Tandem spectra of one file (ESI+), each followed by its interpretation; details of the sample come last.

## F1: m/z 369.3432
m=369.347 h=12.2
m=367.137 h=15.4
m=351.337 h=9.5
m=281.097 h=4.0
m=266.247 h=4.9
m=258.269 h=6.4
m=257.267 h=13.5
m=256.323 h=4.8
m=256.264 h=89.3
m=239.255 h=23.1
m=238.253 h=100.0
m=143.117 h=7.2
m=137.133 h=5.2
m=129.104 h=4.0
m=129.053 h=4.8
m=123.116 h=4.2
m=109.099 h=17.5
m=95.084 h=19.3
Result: Ion formula probably C22H45N2O2+. (p = 0.51). It comes off at 9.5 min.
Annotated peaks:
369.347: C22H45N2O2+ precursor
351.337: C22H43N2O+ (H2O lost)
266.247: C17H32NO+ (C5H13NO lost)
256.264: C16H34NO+ (C6H11NO lost)
238.253: C16H32N+ (C6H13NO2 lost)
143.117: C7H15N2O+
137.133: C10H17+
123.116: C9H15+
109.099: C8H13+
95.084: C7H11+

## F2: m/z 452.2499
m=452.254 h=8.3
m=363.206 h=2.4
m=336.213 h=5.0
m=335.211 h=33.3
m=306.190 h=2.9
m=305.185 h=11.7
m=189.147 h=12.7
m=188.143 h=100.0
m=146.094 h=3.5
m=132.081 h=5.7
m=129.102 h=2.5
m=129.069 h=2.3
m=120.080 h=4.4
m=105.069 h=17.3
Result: Ion formula probably C26H34N3O4+. (p = 0.51). It comes off at 8.4 min.
Annotated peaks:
452.254: C26H34N3O4+ precursor
335.211: C22H27N2O+ (C4H7NO3 lost)
188.143: C13H18N+
132.081: C9H10N+
120.080: C8H10N+
105.069: C8H9+

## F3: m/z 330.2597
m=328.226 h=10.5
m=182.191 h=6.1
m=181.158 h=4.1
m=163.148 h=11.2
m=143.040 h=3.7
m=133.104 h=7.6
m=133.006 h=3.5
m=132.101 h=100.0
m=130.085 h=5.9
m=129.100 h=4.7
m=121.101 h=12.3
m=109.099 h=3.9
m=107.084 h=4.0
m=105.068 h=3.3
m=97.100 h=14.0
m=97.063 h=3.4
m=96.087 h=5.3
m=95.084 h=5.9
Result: C18H36NO4+; most likely C18H35NO4 as [M+H]+. No structure assigned. (p = 0.88). It comes off at 9.7 min.
Ranked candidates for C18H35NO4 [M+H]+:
3-hydroxylauroyl leucine, CCCCCCCCCC(O)CC(=O)NC(CC(C)C)C(=O)O (in silico) 0.18
other 0.82
Annotated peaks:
182.191: C12H24N+ (C6H12O4 lost)
181.158: C12H21O+ (C6H15NO3 lost)
163.148: C12H19+ (C6H17NO4 lost)
132.101: C6H14NO2+ (C12H22O2 lost)
130.085: C6H12NO2+
121.101: C9H13+
97.100: C7H13+
95.084: C7H11+

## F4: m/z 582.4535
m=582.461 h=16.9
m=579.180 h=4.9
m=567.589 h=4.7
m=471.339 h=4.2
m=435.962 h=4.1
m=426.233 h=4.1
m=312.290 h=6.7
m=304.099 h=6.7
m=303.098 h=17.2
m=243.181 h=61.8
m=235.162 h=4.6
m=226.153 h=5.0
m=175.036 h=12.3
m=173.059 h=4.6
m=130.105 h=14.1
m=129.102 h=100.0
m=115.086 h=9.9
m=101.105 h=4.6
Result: C31H60N5O5+; most likely C31H59N5O5 as [M+H]+. No structure assigned. This scan alone may not settle the call. (p = 0.86). It comes off at 8.8 min.
Annotated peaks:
582.461: C31H60N5O5+ precursor
312.290: C19H38NO2+
243.181: C11H23N4O2+
235.162: C10H23N2O4+
226.153: C11H20N3O2+
175.036: C5H7N2O5+
173.059: C11H9O2+
115.086: C5H11N2O+
101.105: C5H13N2+

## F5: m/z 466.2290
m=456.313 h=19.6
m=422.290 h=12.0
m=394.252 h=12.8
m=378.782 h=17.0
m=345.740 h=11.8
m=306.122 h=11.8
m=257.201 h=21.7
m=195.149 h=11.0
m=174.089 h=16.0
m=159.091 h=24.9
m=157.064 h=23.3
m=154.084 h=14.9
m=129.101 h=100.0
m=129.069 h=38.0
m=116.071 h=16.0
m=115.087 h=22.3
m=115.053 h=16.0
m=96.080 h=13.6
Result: Small ions: 116.071 C5H10NO2+, 115.087 C5H11N2O+. It comes off at 8.2 min.

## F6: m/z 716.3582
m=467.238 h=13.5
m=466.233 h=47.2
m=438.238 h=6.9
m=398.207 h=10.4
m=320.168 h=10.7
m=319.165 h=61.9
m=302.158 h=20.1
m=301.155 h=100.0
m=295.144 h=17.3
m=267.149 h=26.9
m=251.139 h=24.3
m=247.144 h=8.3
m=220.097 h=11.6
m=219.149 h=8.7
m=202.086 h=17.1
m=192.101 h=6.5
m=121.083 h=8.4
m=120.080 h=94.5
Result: Not annotated. It comes off at 8.7 min.

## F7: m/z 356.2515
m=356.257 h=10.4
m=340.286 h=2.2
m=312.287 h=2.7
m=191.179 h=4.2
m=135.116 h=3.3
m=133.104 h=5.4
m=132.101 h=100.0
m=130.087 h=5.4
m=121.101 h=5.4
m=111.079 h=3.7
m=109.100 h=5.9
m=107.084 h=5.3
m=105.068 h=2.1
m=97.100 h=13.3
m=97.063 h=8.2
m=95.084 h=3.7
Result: C21H35NNaO2+; most likely C21H35NO2 as [M+Na]+. No structure assigned. Another ion of the same compound would help confirm this. (p = 0.89). It comes off at 10.9 min.
Annotated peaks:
356.257: C21H35NNaO2+ precursor
191.179: C14H23+ (C7H12NNaO2 lost)
132.101: C6H14NO2+
130.087: C6H12NO2+
121.101: C9H13+
109.100: C8H13+
97.100: C7H13+

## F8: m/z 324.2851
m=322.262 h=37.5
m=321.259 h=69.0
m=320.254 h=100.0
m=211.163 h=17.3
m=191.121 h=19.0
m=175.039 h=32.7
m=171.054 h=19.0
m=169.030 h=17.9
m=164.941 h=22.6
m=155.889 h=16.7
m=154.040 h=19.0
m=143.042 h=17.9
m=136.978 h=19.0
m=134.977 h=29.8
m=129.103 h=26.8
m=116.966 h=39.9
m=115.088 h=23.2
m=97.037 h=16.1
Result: No confident match or formula. It comes off at 10.8 min.

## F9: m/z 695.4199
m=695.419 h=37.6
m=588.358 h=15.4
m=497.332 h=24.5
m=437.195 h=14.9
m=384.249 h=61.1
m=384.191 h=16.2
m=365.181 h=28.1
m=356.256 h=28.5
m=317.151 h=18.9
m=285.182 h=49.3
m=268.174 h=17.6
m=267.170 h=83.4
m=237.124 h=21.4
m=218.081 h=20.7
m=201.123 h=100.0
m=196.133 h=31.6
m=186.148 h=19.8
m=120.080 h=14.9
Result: No confident match or formula. It comes off at 8.9 min.

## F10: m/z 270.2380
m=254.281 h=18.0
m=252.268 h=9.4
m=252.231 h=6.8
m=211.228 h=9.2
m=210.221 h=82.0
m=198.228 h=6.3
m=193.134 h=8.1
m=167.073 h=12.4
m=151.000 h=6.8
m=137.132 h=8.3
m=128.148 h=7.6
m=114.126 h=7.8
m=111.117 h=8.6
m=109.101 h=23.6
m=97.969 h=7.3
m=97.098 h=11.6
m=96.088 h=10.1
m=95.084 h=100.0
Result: Ranked ion formulas (unconfirmed): C16H32NO2+ 0.71. Top candidate: [M+H]+ of C16H31NO2. Under C16H32NO2+: fragments: 252.231 C16H30NO+, 210.221 C14H28N+, 137.132 C10H17+, 114.126 C7H16N+, 111.117 C8H15+, 109.101 C8H13+, 95.084 C7H11+. It comes off at 9.7 min.

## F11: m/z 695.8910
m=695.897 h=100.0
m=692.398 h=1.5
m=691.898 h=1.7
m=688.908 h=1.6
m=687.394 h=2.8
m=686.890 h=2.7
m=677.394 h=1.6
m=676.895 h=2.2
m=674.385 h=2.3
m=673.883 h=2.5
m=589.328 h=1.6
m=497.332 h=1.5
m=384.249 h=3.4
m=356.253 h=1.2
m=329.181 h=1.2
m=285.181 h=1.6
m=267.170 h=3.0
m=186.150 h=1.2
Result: No confident match or formula. It comes off at 8.6 min.

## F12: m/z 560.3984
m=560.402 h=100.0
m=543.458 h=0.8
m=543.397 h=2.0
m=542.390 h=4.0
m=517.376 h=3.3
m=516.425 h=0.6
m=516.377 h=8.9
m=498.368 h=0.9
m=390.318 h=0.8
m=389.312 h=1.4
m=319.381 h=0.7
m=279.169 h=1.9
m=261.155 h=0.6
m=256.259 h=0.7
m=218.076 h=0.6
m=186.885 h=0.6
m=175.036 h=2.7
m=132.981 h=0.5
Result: Ranked ion formulas (unconfirmed): C32H54N3O5+ 0.20. Losses from the precursor: H2O to 542.390. It comes off at 12.1 min.

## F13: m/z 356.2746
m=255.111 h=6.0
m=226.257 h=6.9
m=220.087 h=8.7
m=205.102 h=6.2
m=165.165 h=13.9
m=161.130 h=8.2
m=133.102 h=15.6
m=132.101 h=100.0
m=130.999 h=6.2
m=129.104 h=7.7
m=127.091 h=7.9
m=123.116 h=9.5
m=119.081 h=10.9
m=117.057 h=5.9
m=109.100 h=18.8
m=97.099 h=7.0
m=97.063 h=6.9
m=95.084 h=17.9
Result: Ion formula probably C20H38NO4+. (p = 0.60). It comes off at 10.3 min.
Annotated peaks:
161.130: C12H17+ (C8H21NO4 lost)
132.101: C6H14NO2+
123.116: C9H15+
109.100: C8H13+
97.063: C6H9O+
95.084: C7H11+

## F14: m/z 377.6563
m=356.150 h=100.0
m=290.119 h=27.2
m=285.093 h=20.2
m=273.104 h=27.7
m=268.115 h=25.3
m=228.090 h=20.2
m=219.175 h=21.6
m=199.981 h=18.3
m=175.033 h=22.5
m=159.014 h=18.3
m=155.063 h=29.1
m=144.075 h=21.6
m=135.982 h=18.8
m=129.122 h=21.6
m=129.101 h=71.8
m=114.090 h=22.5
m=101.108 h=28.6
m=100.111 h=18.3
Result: Small ions: 101.108 C5H13N2+, 100.111 C6H14N+. It comes off at 8.8 min.

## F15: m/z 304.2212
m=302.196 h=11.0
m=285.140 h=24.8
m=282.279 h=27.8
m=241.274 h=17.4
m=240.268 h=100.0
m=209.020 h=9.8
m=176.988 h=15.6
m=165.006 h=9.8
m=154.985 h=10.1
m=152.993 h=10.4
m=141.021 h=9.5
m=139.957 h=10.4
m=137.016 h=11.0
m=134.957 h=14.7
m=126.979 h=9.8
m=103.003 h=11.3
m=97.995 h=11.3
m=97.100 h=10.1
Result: Small ions: 97.100 C7H13+. It comes off at 11.9 min.

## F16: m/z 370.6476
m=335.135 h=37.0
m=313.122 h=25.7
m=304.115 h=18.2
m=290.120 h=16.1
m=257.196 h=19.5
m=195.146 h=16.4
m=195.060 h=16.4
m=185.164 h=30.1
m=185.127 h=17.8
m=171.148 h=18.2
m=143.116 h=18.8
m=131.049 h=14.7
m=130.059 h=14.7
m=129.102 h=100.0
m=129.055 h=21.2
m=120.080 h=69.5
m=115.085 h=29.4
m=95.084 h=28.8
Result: Small ions: 115.085 C5H11N2O+. It comes off at 8.2 min.

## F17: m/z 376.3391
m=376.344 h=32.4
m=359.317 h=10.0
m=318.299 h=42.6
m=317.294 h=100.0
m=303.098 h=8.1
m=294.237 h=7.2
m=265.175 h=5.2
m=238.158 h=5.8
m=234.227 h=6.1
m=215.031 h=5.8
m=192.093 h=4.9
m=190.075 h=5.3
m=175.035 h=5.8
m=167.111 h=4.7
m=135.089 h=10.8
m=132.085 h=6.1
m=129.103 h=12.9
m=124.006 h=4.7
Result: Ranked ion formulas (unconfirmed): C21H46NO4+ 0.36. It comes off at 10.4 min.

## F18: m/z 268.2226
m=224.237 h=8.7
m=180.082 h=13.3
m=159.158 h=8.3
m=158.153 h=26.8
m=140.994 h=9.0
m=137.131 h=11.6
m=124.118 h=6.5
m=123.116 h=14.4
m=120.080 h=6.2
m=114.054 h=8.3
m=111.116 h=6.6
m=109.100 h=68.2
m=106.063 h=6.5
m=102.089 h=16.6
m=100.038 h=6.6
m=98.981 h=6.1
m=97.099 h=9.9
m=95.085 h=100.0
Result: Ion formula probably C16H30NO2+. This scan alone may not settle the call. (p = 0.70). It comes off at 11.4 min.
Annotated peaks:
224.237: C15H30N+ (CO2 lost)
158.153: C9H20NO+ (C7H10O lost)
137.131: C10H17+ (C6H13NO2 lost)
123.116: C9H15+ (C7H15NO2 lost)
120.080: C8H10N+ (C8H20O2 lost)
114.054: C5H8NO2+ (C11H22 lost)
111.116: C8H15+ (C8H15NO2 lost)
109.100: C8H13+ (C8H17NO2 lost)
106.063: C7H8N+ (C9H22O2 lost)
102.089: C5H12NO+ (C11H18O lost)
100.038: C4H6NO2+ (C12H24 lost)
97.099: C7H13+ (C9H17NO2 lost)
95.085: C7H11+ (C9H19NO2 lost)

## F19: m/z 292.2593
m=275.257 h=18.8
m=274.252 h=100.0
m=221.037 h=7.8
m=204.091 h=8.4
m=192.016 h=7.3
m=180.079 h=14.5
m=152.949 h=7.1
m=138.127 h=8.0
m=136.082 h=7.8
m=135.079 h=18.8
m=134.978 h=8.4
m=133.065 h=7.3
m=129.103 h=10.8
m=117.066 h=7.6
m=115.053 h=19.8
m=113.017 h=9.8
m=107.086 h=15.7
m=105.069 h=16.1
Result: Ion formula probably C19H34NO+. (p = 0.82). It comes off at 9.1 min.
Annotated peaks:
274.252: C19H32N+ (H2O lost)
138.127: C9H16N+ (C10H18O lost)
135.079: C9H11O+ (C10H23N lost)
133.065: C9H9O+ (C10H25N lost)
115.053: C9H7+ (C10H27NO lost)
107.086: C8H11+ (C11H23NO lost)
105.069: C8H9+ (C11H25NO lost)

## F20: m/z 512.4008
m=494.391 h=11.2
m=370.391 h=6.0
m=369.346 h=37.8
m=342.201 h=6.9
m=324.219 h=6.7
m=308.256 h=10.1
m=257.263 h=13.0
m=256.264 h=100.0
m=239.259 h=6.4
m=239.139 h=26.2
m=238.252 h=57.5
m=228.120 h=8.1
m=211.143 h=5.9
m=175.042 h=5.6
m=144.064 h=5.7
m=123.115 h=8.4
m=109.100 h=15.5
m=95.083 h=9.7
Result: Ion formula probably C28H54N3O5+. (p = 0.51). It comes off at 11.2 min.
Annotated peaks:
494.391: C28H52N3O4+ (H2O lost)
342.201: C16H28N3O5+ (C12H26 lost)
324.219: C18H30NO4+ (C10H24N2O lost)
256.264: C16H34NO+
238.252: C16H32N+
228.120: C11H18NO4+
211.143: C11H19N2O2+
144.064: C6H10NO3+
123.115: C9H15+
109.100: C8H13+
95.083: C7H11+

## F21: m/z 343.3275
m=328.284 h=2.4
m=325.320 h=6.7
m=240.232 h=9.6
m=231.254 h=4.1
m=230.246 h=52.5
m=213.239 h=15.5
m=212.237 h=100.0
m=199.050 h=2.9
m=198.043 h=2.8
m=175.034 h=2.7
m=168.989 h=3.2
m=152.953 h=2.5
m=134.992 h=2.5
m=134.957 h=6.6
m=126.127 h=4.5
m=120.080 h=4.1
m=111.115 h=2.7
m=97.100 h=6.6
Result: Ranked ion formulas (unconfirmed): C20H43N2O2+ 0.74. Top candidate: [M+H]+ of C20H42N2O2. Under C20H43N2O2+: peaks explained: 325.320 C20H41N2O+, 240.232 C15H30NO+, 230.246 C14H32NO+, 212.237 C14H30N+, 126.127 C8H16N+, 120.080 C8H10N+, 97.100 C7H13+. It comes off at 9.2 min.

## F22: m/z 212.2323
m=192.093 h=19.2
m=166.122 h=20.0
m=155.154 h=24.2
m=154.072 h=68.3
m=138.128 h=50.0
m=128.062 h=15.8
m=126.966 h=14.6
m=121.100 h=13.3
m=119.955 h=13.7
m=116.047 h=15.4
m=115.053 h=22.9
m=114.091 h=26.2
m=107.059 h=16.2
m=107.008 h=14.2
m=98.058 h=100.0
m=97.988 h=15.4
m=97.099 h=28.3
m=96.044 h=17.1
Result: Not annotated. It comes off at 10.4 min.

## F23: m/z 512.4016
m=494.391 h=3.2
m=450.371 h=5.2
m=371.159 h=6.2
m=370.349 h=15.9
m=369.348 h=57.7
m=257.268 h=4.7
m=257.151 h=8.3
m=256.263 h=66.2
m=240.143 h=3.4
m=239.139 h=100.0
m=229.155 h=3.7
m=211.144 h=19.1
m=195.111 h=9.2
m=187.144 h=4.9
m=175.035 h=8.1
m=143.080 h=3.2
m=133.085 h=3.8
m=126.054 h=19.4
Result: Ion formula probably C28H54N3O5+. (p = 0.51). It comes off at 12.1 min.
Annotated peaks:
450.371: C26H48N3O3+ (C2H6O2 lost)
257.151: C17H21O2+
256.263: C16H34NO+
239.139: C12H19N2O3+
211.144: C11H19N2O2+
195.111: C10H15N2O2+
187.144: C9H19N2O2+
175.035: C5H7N2O5+
126.054: C6H8NO2+

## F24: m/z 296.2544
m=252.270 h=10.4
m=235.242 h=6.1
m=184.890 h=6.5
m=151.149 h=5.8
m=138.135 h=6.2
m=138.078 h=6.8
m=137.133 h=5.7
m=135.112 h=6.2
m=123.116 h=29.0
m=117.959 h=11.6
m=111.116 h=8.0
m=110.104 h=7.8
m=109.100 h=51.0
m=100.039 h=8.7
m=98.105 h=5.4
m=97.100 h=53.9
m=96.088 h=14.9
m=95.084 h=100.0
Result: Ion formula probably C18H34NO2+. (p = 0.68). It comes off at 12.5 min.
Annotated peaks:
252.270: C17H34N+ (CO2 lost)
235.242: C17H31+ (CH3NO2 lost)
151.149: C11H19+ (C7H15NO2 lost)
137.133: C10H17+ (C8H17NO2 lost)
123.116: C9H15+ (C9H19NO2 lost)
111.116: C8H15+ (C10H19NO2 lost)
109.100: C8H13+ (C10H21NO2 lost)
100.039: C4H6NO2+ (C14H28 lost)
97.100: C7H13+ (C11H21NO2 lost)
95.084: C7H11+

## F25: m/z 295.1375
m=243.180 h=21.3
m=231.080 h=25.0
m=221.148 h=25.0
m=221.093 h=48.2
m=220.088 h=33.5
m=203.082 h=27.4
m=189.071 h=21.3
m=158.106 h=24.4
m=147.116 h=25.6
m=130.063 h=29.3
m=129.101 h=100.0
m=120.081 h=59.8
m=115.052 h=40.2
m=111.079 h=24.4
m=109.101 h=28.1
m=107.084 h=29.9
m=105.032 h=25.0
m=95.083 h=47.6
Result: Ranked ion formulas (unconfirmed): C13H19N4O4+ 0.10. Small ions: 109.101 C8H13+. It comes off at 8.6 min.

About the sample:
Organism: Photorhabdus or Xenorhabdus
MS platform: impact
Preparation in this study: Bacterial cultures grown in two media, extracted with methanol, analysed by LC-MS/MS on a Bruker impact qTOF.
Material: bacterial culture extract
Method: Bruker impact qTOF LC-MS/MS
Extract: methanol
Title: PhotoXeno Thai screen
